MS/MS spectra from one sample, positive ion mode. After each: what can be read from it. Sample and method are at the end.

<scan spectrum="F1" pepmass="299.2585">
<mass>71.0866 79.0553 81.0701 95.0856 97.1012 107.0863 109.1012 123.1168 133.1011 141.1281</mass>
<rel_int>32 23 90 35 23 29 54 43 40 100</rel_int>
<annotation>"C5H11+" "C6H7+" "C6H9+" "C7H11+" "C7H13+" "C8H11+" "C8H13+" "C9H15+" "C10H13+" "C9H17O+"</annotation>
</scan>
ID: [M+H]+ of C18H34O3; best candidate, uncertain: 10-Oxooctadecanoic acid, CCCCCCCCC(=O)CCCCCCCCC(=O)O. Likely class: Fatty Acyls. Retention 432 s.
Candidates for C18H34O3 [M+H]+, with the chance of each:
0.65 10-Oxooctadecanoic acid, CCCCCCCCC(=O)CCCCCCCCC(=O)O
0.35 other

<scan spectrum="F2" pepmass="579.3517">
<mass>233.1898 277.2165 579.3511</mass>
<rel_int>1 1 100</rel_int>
<annotation>"C16H25O+" "C18H29O2+" "C30H52NaO9+ precursor"</annotation>
</scan>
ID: C30H52NaO9+; most likely C30H52O9 as [M+Na]+. No structure assigned. This ion alone may not settle the call. Retention 433 s.

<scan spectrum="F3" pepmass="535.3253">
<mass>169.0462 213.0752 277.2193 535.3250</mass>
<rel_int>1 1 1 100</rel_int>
<annotation>"C6H10NaO4+" "C10H13O5+" "" "C28H48NaO8+ precursor"</annotation>
</scan>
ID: Ion formula probably C28H48NaO8+. This scan alone may not settle the call. Retention 434 s.

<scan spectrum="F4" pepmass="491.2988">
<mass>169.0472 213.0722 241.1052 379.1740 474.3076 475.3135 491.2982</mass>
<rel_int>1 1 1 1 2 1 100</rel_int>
<annotation>"C6H10NaO4+" "C8H14NaO5+" "" "C18H28NaO7+" "" "" "C26H44NaO7+ precursor"</annotation>
</scan>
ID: C26H44NaO7+; most likely C26H44O7 as [M+Na]+. No structure assigned. This scan alone may not settle the call. Retention 436 s.

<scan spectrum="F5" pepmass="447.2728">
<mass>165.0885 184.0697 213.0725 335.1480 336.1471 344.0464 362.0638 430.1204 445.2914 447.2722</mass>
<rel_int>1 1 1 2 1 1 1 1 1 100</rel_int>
<annotation>"C8H14NaO2+" "" "C8H14NaO5+" "C16H24NaO6+" "" "" "" "" "" "C24H40NaO6+ precursor"</annotation>
</scan>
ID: C24H40NaO6+; most likely C24H40O6 as [M+Na]+. No structure assigned. This scan alone may not settle the call. Retention 436 s.

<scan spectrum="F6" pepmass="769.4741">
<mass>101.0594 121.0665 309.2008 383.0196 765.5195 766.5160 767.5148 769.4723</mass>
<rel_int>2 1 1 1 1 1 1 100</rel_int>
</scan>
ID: Composition C39H70NaO13+; not identified further. This ion alone may not settle the call. Retention 439 s.

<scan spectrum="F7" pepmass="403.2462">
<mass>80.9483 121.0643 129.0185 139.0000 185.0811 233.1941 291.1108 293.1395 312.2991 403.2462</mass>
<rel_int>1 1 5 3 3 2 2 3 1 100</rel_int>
<annotation>"" "C8H9O+" "C5H5O4+" "C4H4NaO4+" "C9H13O4+" "" "" "" "" "C22H36NaO5+ precursor"</annotation>
</scan>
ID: Ion formula probably C22H36NaO5+. This scan alone may not settle the call. Retention 440 s.
Candidates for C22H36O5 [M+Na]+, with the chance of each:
0.08 C=C1CCC(C(C)C)C2C1C1CC(C)(O)C(OC(C)=O)CCC(C)(O)C2O1
0.03 simplexin S, C=C1CC2OC(C3C(C(C)C)CCC(C)(OC(C)=O)C23)C(C)(O)CCC1O
0.03 CC(=O)OC1(C)CCC(C(C)C)C2C3OC(CC(C)C4(O)CCC3(C)O4)C21 (in silico)
0.86 other

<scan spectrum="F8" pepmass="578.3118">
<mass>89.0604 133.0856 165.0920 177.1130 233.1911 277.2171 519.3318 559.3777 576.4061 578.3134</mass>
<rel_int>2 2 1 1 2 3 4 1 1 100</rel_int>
<annotation>"" "" "C10H13O2+" "" "C16H25O+" "" "C28H48NaO7+" "" "" "C29H49NNaO7S+ precursor"</annotation>
</scan>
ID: Ion formula probably C29H49NNaO7S+. This ion alone may not settle the call. Retention 443 s.

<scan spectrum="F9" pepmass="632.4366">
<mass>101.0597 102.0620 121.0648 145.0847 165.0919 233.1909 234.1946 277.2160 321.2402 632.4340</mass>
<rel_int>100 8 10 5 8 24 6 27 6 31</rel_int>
<annotation>"C5H9O2+" "" "C8H9O+" "C7H13O3+" "C10H13O2+" "C16H25O+" "" "C18H29O2+" "C20H33O3+" "C33H62NO10+ precursor"</annotation>
</scan>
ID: [M+NH4]+ of C33H58O10; a weak lead is CCCCCCCCc1ccc(OCCOCCOCCOCCOCCOCCOCCOCCC(=O)OCC)cc1 or something close to it. Retention 445 s.
Candidates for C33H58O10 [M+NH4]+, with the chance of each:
0.08 CCC(=O)OCCOCCOCCOCCOCCOCCOCCOCCOc1ccc(C(C)(C)CC(C)(C)C)cc1 (in silico)
0.03 CCCCCCCCc1ccc(OCCOCCOCCOCCOCCOCCOCCOCCC(=O)OCC)cc1
0.89 other

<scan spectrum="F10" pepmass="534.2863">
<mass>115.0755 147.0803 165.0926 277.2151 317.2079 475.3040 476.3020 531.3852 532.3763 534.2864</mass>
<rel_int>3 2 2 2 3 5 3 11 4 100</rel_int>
<annotation>"C6H11O2+" "C10H11O+" "" "" "C18H30NaO3+" "C26H44NaO6+" "C27H42NO6+" "" "" "C27H45NNaO6S+ precursor"</annotation>
</scan>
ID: Ion formula probably C27H45NNaO6S+. This scan alone may not settle the call. Retention 446 s.

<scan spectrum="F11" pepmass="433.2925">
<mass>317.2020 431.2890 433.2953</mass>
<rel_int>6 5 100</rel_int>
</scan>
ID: Ion formula probably C24H42NaO5+. This ion alone may not settle the call. Retention 453 s.

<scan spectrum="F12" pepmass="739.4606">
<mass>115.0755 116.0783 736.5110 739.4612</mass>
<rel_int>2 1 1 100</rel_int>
<annotation>"C6H11O2+" "" "" "C38H68NaO12+ precursor"</annotation>
</scan>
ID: [M+Na]+ of C38H68O12; best candidate, uncertain: CCCCCCCCc1ccc(OCCOCCOCCOCCOCCOCCOCCOCCOCCOCCOC(=O)CCC)cc1. This ion alone may not settle the call. Retention 455 s.

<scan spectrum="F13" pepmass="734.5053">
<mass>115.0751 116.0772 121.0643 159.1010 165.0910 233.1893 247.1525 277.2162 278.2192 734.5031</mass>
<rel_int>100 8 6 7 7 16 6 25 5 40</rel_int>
<annotation>"C6H11O2+" "" "C8H9O+" "C8H15O3+" "C10H13O2+" "C16H25O+" "C12H23O5+" "C18H29O2+" "" "C38H72NO12+ precursor"</annotation>
</scan>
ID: [M+NH4]+ of C38H68O12; best candidate, uncertain: CCCCCCCCc1ccc(OCCOCCOCCOCCOCCOCCOCCOCCOCCOCCOC(=O)CCC)cc1. Likely class: Phenol ethers. Retention 456 s.
Candidates, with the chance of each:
0.60 CCCCCCCCc1ccc(OCCOCCOCCOCCOCCOCCOCCOCCOCCOCCOC(=O)CCC)cc1 as [M+NH4]+
0.05 C=COCCOCCOCCOCCOCCOCCOCCOCCOCCOCCOCCOc1ccc(CCCCCCCC)cc1 as [M+NH4]+
0.04 CCCCCCCCc1ccc(OCCOCCOCCOCCOCCOCCOCCOCCOCCOCCOCCOCCN)cc1 as [M+H]+
0.03 CCCC(=O)OCCOCCOCCOCCOCCOCCOCCOCCOCCOCCOc1ccc(C(C)(C)CC(C)(C)C)cc1 as [M+NH4]+ (in silico)
0.28 other

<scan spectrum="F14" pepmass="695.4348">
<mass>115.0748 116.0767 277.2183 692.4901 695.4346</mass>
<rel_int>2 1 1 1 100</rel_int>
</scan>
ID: Composition C36H64NaO11+; not identified further. This ion alone may not settle the call. Retention 457 s.

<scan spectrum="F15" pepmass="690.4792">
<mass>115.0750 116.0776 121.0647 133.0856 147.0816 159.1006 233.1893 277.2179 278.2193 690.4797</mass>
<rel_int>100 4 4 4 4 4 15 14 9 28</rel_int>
<annotation>"C6H11O2+" "" "" "C6H13O3+" "" "" "C16H25O+" "C18H29O2+" "" "C36H68NO11+ precursor"</annotation>
</scan>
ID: [M+NH4]+ of C36H64O11; best candidate, uncertain: CCCCCCCCc1ccc(OCCOCCOCCOCCOCCOCCOCCOCCOCCOC(=O)CCC)cc1. This scan alone may not settle the call. Retention 459 s.
Candidates, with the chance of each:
0.56 CCCCCCCCc1ccc(OCCOCCOCCOCCOCCOCCOCCOCCOCCOC(=O)CCC)cc1 as [M+NH4]+
0.06 C=COCCOCCOCCOCCOCCOCCOCCOCCOCCOCCOc1ccc(CCCCCCCC)cc1 as [M+NH4]+
0.04 CCCCCCCCc1ccc(OCCOCCOCCOCCOCCOCCOCCOCCOCCOCCOCCN)cc1 as [M+H]+
0.34 other

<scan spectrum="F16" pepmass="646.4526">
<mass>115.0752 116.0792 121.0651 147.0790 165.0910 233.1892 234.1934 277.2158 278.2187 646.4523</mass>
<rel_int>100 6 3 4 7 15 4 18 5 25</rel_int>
<annotation>"C6H11O2+" "" "" "C10H11O+" "C10H13O2+" "C16H25O+" "" "C18H29O2+" "" "C34H64NO10+ precursor"</annotation>
</scan>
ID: [M+NH4]+ of C34H60O10; best candidate, uncertain: CCCCCCCCc1ccc(OCCOCCOCCOCCOCCOCCOCCOCCOC(=O)CCC)cc1. Likely class: Benzene and substituted derivatives. Retention 460 s.
Candidates, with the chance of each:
0.69 CCCCCCCCc1ccc(OCCOCCOCCOCCOCCOCCOCCOCCOC(=O)CCC)cc1 as [M+NH4]+
0.05 CCCCCCCCc1ccc(OCCOCCOCCOCCOCCOCCOCCOCCOCCOCCN)cc1 as [M+H]+
0.05 C=COCCOCCOCCOCCOCCOCCOCCOCCOCCOc1ccc(CCCCCCCC)cc1 as [M+NH4]+
0.21 other

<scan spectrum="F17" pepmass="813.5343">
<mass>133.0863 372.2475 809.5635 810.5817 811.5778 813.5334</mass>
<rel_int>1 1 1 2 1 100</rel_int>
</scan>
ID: Composition C42H78NaO13+; not identified further. This ion alone may not settle the call. Retention 461 s.

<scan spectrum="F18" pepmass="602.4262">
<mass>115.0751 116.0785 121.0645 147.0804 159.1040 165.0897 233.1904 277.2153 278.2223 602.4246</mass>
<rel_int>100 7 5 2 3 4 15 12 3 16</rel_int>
<annotation>"C6H11O2+" "" "C8H9O+" "" "" "C10H13O2+" "C16H25O+" "C18H29O2+" "" "C32H60NO9+ precursor"</annotation>
</scan>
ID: [M+NH4]+ of C32H56O9; best candidate, uncertain: CCCCCCCCc1ccc(OCCOCCOCCOCCOCCOCCOCCOC(=O)CCC)cc1. Retention 462 s.
Candidates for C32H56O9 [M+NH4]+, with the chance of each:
0.60 CCCCCCCCc1ccc(OCCOCCOCCOCCOCCOCCOCCOC(=O)CCC)cc1
0.04 C=COCCOCCOCCOCCOCCOCCOCCOCCOc1ccc(CCCCCCCC)cc1
0.36 other

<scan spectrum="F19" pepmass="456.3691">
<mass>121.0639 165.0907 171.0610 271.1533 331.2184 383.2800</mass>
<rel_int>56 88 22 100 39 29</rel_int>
<annotation>"C8H9O+" "C10H13O2+" "" "C14H23O5+" "" "C22H39O5+"</annotation>
</scan>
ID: C26H50NO5+; most likely C26H46O5 as [M+NH4]+. No structure assigned. Retention 470 s.
Candidates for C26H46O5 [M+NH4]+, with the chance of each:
0.45 2-[2-[2-(2-dodecoxyethoxy)ethoxy]ethoxy]ethoxybenzene, CCCCCCCCCCCCOCCOCCOCCOCCOc1ccccc1
0.55 other

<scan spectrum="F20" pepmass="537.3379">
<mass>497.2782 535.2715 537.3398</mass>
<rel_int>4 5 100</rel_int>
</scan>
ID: Likely siloxane background ion. This scan alone may not settle the call. Retention 488 s.

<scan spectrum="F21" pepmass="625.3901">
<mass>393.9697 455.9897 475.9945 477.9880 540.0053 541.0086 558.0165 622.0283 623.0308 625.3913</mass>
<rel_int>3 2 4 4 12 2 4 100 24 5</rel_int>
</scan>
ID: Ion formula probably C32H58NaO10+. This ion alone may not settle the call. Much of the strong signal is not assigned to this ion. Retention 489 s.

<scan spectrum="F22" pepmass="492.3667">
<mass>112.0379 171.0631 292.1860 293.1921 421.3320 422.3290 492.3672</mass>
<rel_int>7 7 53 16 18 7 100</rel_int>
<annotation>"" "C6H12NaO4+" "C15H27NNaO3+" "" "C26H45O4+" "C25H44NO4+" "C27H51NNaO5+ precursor"</annotation>
</scan>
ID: C27H51NNaO5+; most likely C27H51NO5 as [M+Na]+. No structure assigned. Likely class: Carboxylic acids and derivatives. Retention 511 s.

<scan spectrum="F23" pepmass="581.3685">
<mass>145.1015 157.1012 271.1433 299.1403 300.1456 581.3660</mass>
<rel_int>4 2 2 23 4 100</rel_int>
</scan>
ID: Fragments with one fitting formula: 157.1012 C12H13+, 145.1015 C11H13+. Retention 514 s.

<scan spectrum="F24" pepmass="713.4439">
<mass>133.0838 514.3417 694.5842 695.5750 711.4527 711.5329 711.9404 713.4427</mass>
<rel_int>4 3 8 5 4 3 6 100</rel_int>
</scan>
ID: Ion formula probably C36H66NaO12+. This ion alone may not settle the call. Retention 517 s.

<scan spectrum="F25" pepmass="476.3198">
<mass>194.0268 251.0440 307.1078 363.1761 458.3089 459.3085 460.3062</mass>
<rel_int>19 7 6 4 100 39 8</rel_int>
<annotation>"C9H8NO2S+" "" "" "" "C28H44NO2S+" "" ""</annotation>
</scan>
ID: Ion formula probably C28H46NO3S+. Retention 519 s.

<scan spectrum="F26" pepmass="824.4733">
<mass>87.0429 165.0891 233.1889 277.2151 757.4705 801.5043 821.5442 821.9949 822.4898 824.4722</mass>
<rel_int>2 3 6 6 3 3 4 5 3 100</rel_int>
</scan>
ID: Fragments with one fitting formula: 87.0429 C4H7O2+. Retention 526 s.

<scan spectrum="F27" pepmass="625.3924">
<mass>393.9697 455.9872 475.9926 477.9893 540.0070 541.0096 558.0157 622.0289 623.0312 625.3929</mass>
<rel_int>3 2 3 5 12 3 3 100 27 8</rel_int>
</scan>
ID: Composition C32H58NaO10+; not identified further. This ion alone may not settle the call. Much of the strong signal is not assigned to this ion. Retention 526 s.

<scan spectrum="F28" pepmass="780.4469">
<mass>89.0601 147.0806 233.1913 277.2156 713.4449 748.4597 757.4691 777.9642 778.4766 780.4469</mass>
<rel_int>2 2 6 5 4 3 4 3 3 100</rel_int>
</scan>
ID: Fragments with one fitting formula: 89.0601 C4H9O2+. Retention 529 s.

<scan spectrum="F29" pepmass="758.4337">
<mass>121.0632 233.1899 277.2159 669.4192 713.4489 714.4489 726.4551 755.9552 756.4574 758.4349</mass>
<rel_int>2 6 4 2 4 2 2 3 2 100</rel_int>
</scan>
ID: Not annotated. Retention 529 s.

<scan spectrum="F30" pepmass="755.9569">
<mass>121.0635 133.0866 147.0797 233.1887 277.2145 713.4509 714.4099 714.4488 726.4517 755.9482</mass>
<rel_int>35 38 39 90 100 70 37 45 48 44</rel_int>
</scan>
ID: Unassigned. Retention 531 s.

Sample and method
Organism: Homo sapiens
MS platform: maXis
Preparation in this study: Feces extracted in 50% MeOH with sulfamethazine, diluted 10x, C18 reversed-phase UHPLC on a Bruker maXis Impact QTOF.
Sample: material: feces; treatment: with buffer; clinical group: HIV infection with opioid and methamphetamine addiction; method: C18 RP-UHPLC, Bruker maXis Impact; extract: 50% methanol
Project: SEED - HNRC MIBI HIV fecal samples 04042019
Keywords: CMI, SEED, HIV, fecal, Human
